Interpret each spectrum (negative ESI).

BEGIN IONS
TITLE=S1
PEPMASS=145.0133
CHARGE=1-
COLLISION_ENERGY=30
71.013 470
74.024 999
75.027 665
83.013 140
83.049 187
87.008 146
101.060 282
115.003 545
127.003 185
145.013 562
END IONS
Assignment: Precursor loses CH2O to 115.003, C2H2O3 to 71.013. No formula scored well. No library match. The spectrum may be mixed. RT = 426 s

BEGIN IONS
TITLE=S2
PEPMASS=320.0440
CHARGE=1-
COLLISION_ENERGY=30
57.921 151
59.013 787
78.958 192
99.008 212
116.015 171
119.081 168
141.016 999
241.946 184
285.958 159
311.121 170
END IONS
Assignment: No formula scored well. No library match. RT = 425 s

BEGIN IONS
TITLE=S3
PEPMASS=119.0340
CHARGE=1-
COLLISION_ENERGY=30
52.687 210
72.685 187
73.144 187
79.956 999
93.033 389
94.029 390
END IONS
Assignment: Likely inorganic or metal-containing ion. A better scan would help confirm this. (p = 0.78). RT = 430 s

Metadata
Organism or sample type: Mus musculus
MS platform: Thermo Q Exactive HF-X Orbitrap
Treatment: fasting 18 h
Genotype: hepatic Pptc7 knockout
Material: Liver
Extract: acetonitrile/methanol/water 4/4/2
Method: HILIC negative mode
Title: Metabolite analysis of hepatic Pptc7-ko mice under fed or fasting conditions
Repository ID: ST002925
